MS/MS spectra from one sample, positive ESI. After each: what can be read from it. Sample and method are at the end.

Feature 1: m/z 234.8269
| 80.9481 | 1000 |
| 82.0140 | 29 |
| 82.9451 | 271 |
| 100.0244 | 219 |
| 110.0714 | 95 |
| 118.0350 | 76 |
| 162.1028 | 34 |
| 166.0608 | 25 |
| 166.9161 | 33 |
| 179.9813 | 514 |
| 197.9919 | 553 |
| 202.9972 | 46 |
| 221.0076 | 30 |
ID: Reads as inorganic or metal-containing ion. This scan alone may not settle the call. Confidence 0.78. Retention 45 s.

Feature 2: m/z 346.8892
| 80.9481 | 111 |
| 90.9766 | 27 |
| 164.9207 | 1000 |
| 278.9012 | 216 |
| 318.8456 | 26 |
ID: Reads as inorganic or metal-containing ion. Confidence 0.80. Retention 46 s.

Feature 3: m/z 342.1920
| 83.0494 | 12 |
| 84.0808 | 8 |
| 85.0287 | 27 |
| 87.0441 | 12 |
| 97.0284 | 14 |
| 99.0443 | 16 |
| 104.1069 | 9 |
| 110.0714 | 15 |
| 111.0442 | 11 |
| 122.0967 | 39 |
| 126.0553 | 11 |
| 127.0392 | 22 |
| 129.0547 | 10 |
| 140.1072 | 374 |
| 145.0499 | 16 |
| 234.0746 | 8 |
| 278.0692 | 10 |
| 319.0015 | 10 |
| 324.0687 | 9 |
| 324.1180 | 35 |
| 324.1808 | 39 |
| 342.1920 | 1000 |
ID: Neutral losses: H2O to 324.1808. Tentative formulas, best first: C17H28NO6+ (77% of fragment height). If C17H28NO6+: peaks explained: 324.1808 C17H26NO5+, 145.0499 C6H9O4+, 140.1072 C8H14NO+, 127.0392 C6H7O3+, 122.0967 C8H12N+, 99.0443 C5H7O2+, 85.0287 C4H5O2+. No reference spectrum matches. Retention 59 s.

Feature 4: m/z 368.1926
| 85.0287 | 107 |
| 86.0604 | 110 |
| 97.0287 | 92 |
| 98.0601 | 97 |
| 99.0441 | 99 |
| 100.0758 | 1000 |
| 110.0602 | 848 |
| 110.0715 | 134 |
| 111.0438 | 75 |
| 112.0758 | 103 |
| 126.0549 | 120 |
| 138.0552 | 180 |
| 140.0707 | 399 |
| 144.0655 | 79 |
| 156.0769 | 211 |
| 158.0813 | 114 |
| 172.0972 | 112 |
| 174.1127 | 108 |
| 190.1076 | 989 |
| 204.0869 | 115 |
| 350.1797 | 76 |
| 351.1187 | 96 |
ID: Tentative formulas, best first: C15H30NO9+ (87% of fragment height). If C15H30NO9+: fragment formulas: 204.0869 C8H14NO5+, 190.1076 C8H16NO4+, 174.1127 C8H16NO3+, 172.0972 C8H14NO3+, 158.0813 C7H12NO3+, 144.0655 C6H10NO3+, 140.0707 C7H10NO2+, 138.0552 C7H8NO2+, 126.0549 C6H8NO2+, 112.0758 C6H10NO+, 111.0438 C6H7O2+, 110.0602 C6H8NO+, 100.0758 C5H10NO+, 99.0441 C5H7O2+, 98.0601 C5H8NO+, 97.0287 C5H5O2+, 86.0604 C4H8NO+, 85.0287 C4H5O2+. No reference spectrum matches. Retention 60 s.

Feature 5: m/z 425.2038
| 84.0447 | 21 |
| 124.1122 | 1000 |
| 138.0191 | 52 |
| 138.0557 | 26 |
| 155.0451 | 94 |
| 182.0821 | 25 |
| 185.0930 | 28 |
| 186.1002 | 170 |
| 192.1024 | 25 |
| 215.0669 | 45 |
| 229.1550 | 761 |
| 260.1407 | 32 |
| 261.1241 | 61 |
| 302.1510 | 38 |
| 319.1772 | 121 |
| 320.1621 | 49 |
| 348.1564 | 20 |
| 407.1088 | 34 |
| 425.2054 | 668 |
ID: By mass alone: 155.0451 C6H7N2O3+, 124.1122 C8H14N+. Tentative formulas, best first: C19H29N4O7+ (86% of fragment height). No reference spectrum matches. Retention 61 s.

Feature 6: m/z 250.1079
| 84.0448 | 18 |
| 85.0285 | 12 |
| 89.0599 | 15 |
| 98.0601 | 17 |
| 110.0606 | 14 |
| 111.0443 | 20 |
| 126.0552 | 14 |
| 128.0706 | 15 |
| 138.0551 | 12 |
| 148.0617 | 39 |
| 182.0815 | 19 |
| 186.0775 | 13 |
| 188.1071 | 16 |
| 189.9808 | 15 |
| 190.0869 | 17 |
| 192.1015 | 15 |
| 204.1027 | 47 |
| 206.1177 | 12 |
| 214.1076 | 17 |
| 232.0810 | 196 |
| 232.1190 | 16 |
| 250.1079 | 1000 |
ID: The ion is C13H16NO4+. This scan alone may not settle the call. Retention 63 s.

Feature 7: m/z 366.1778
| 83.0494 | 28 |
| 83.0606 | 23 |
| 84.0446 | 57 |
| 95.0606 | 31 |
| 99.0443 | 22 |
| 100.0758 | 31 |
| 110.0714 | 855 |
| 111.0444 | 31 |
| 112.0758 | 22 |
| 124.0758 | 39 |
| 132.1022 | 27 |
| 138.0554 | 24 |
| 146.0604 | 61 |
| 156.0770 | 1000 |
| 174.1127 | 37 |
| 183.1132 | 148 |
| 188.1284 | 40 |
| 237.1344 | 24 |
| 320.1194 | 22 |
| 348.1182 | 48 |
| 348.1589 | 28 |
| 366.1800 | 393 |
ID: Ion formula probably C16H24N5O5+. Confidence 0.85. Retention 68 s.
Fragment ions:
- 84.0446: C4H6NO+
- 110.0714: C5H8N3+
- 146.0604: C9H8NO+
- 156.0770: C6H10N3O2+
- 183.1132: C9H15N2O2+
- 188.1284: C9H18NO3+
- 366.1800: C16H24N5O5+ (precursor)

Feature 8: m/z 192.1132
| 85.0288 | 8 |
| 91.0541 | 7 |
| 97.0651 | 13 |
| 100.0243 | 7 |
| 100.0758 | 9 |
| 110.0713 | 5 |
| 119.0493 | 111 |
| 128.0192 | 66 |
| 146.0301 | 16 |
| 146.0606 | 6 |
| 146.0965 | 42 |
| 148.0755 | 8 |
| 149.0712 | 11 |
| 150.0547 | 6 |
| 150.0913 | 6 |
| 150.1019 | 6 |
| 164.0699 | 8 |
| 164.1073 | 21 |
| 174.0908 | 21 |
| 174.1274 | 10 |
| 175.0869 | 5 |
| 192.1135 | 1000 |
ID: Ion C10H14N3O+, likely [M+H]+ of C10H13N3O; structure open. Retention 90 s.

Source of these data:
Source given for the study: environmental samples
Acquired on: Q Exactive
Study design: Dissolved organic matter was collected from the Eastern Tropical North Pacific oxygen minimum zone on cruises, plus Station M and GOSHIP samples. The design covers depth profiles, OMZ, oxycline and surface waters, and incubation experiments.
Extract: solid phase extraction (PPL), methanol
Method: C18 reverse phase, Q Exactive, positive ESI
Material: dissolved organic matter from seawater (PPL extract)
Study: Lab ETNP 2017 and 2018
